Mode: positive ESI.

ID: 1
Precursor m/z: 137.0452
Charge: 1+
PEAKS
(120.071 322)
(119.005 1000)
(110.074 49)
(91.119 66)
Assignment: Tentative composition C4H9O5+. This scan alone may not settle the call. Much of the strong signal is not assigned to this ion. RT 220 s.

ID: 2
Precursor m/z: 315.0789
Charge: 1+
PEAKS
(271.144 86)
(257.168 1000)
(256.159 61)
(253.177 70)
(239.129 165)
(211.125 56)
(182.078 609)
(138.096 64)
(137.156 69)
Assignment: The ion is C10H16N2NaO8+. This scan alone may not settle the call. Much of the strong signal is not assigned to this ion. RT 221 s.

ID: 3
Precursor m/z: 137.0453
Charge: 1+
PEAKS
(120.122 119)
(119.036 1000) = C5H3N4+
(109.057 348)
(94.068 57)
Assignment: Tentative composition C5H5N4O+. Confidence 0.58. RT 221 s.
Structure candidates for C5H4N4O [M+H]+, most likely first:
- Allopurinol, Oc1ncnc2n[nH]cc12 26%
- none of these 74%

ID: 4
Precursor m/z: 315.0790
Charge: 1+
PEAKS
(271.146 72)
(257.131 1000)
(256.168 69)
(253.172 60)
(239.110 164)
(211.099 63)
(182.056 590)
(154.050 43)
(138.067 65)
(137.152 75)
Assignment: Tentative composition C10H16N2NaO8+. This scan alone may not settle the call. Much of the strong signal is not assigned to this ion. RT 222 s.

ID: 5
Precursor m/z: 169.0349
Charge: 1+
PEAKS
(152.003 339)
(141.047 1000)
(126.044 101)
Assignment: Tentative composition C5H5N4O3+. This scan alone may not settle the call. Much of the strong signal is not assigned to this ion. RT 222 s.

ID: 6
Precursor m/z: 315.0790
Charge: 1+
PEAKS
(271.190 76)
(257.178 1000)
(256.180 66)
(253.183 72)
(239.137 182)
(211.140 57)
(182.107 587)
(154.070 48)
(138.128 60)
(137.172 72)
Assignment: Tentative composition C10H16N2NaO8+. This scan alone may not settle the call. Much of the strong signal is not assigned to this ion. RT 223 s.

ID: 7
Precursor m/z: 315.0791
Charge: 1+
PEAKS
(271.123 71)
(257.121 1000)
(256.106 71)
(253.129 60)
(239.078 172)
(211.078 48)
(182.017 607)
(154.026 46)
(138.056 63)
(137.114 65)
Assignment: Tentative composition C10H16N2NaO8+. This scan alone may not settle the call. Much of the strong signal is not assigned to this ion. RT 223 s.

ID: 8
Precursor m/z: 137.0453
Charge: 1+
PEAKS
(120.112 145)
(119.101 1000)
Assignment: Tentative composition C5H5N4O+. This scan alone may not settle the call. Much of the strong signal is not assigned to this ion. RT 224 s.

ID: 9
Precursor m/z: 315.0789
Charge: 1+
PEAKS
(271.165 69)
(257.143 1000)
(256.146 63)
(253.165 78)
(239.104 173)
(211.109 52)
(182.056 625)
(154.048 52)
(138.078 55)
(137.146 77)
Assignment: The ion is C10H16N2NaO8+. This scan alone may not settle the call. Much of the strong signal is not assigned to this ion. RT 224 s.

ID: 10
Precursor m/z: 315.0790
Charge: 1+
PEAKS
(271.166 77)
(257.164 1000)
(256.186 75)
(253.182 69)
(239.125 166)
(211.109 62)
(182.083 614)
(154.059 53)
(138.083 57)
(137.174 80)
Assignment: The ion is C10H16N2NaO8+. This scan alone may not settle the call. Much of the strong signal is not assigned to this ion. RT 225 s.

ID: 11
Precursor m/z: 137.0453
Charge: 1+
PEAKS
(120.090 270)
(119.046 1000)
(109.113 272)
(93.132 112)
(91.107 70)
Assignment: Tentative composition C5H5N4O+. This scan alone may not settle the call. Much of the strong signal is not assigned to this ion. RT 226 s.

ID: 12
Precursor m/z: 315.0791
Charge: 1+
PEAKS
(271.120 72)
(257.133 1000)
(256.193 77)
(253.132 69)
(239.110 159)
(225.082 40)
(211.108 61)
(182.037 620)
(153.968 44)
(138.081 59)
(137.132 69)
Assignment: The ion is C10H16N2NaO8+. This scan alone may not settle the call. Much of the strong signal is not assigned to this ion. RT 226 s.

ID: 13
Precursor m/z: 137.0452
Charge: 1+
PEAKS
(120.129 324)
(119.033 1000) = C4H7O4+
(109.068 360)
(93.125 132)
(91.104 114)
Assignment: Tentative composition C4H9O5+. Confidence 0.66. RT 227 s.
Structure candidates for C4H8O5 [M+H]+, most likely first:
- Threonic acid, O=C(O)C(O)C(O)CO 10%
- none of these 90%

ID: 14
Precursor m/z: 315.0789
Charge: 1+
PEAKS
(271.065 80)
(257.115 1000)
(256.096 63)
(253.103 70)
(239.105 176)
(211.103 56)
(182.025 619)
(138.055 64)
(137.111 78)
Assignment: The ion is C10H16N2NaO8+. This scan alone may not settle the call. Much of the strong signal is not assigned to this ion. RT 227 s.

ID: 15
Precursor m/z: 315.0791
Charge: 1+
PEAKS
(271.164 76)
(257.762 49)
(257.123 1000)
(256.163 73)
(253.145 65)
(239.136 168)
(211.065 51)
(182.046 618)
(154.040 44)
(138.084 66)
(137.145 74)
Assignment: The ion is C10H16N2NaO8+. This scan alone may not settle the call. Much of the strong signal is not assigned to this ion. RT 228 s.

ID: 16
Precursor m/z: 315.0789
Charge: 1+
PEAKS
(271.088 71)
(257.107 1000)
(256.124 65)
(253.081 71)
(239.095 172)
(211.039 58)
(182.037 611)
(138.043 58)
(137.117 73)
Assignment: The ion is C10H16N2NaO8+. This scan alone may not settle the call. Much of the strong signal is not assigned to this ion. RT 229 s.

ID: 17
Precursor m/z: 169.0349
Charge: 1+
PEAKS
(151.994 318)
(151.079 49)
(141.042 1000) = C4H5N4O2+
(126.028 106) = C4H4N3O2+
Assignment: [M+H]+ of C5H4N4O3, probably Uric acid, O=c1[nH]c(=O)c2[nH]c(O)nc2[nH]1. This scan alone may not settle the call. Confidence 0.70. RT 230 s.
Structure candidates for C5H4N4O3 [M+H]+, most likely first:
- Uric acid, O=c1[nH]c(=O)c2[nH]c(O)nc2[nH]1 70%
- none of these 30%

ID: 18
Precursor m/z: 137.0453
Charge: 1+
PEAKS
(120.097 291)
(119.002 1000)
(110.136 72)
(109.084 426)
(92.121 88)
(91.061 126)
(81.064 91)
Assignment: Tentative composition C5H5N4O+. This scan alone may not settle the call. Much of the strong signal is not assigned to this ion. RT 230 s.

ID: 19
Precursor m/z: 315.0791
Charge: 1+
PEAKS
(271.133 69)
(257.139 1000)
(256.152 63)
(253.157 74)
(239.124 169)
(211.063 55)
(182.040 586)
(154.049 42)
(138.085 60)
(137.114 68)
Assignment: The ion is C10H16N2NaO8+. This scan alone may not settle the call. Much of the strong signal is not assigned to this ion. RT 230 s.

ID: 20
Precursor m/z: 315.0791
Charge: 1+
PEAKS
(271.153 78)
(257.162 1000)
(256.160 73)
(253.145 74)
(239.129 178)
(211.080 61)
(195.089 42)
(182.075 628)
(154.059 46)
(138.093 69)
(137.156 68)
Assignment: The ion is C10H16N2NaO8+. This scan alone may not settle the call. Much of the strong signal is not assigned to this ion. RT 231 s.

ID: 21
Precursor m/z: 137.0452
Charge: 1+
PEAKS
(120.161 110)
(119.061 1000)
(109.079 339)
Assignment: Tentative composition C4H9O5+. This scan alone may not settle the call. Much of the strong signal is not assigned to this ion. RT 232 s.

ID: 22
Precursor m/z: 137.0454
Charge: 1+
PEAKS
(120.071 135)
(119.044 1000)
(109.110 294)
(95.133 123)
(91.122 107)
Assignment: Tentative composition C4H9O5+. This scan alone may not settle the call. Much of the strong signal is not assigned to this ion. RT 233 s.

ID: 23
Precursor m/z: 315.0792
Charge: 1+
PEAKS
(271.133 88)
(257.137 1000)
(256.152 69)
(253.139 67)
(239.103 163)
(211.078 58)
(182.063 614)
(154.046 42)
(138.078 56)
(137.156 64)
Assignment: The ion is C10H16N2NaO8+. This scan alone may not settle the call. Much of the strong signal is not assigned to this ion. RT 233 s.

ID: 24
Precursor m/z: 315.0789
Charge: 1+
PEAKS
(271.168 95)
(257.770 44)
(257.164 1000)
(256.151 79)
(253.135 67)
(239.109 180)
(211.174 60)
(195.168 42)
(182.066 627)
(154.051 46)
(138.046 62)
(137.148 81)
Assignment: The ion is C10H16N2NaO8+. This scan alone may not settle the call. Much of the strong signal is not assigned to this ion. RT 234 s.

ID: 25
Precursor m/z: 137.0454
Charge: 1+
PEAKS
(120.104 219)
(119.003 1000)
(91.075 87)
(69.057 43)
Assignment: Tentative composition C5H5N4O+. This scan alone may not settle the call. Much of the strong signal is not assigned to this ion. RT 235 s.

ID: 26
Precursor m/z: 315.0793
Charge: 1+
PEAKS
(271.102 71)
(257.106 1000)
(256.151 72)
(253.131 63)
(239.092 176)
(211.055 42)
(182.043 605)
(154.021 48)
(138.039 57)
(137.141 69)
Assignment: Tentative composition C10H16N2NaO8+. This scan alone may not settle the call. Much of the strong signal is not assigned to this ion. RT 235 s.

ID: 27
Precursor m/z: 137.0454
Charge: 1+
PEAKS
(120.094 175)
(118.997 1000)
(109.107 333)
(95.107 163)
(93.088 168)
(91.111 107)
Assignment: Tentative composition C4H9O5+. This scan alone may not settle the call. Much of the strong signal is not assigned to this ion. RT 236 s.

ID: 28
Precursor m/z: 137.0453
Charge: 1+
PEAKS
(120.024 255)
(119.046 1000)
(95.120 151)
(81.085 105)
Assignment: Tentative composition C4H9O5+. This scan alone may not settle the call. Much of the strong signal is not assigned to this ion. RT 238 s.

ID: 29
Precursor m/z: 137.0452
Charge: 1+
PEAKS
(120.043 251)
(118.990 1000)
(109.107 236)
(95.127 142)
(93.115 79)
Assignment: Tentative composition C4H9O5+. This scan alone may not settle the call. Much of the strong signal is not assigned to this ion. RT 239 s.

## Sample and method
Instrument: LTQ Orbitrap Velos (Thermo Scientific)
Study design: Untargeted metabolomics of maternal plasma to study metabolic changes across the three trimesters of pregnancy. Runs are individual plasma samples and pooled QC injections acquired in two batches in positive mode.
Run type: pooled QC
Data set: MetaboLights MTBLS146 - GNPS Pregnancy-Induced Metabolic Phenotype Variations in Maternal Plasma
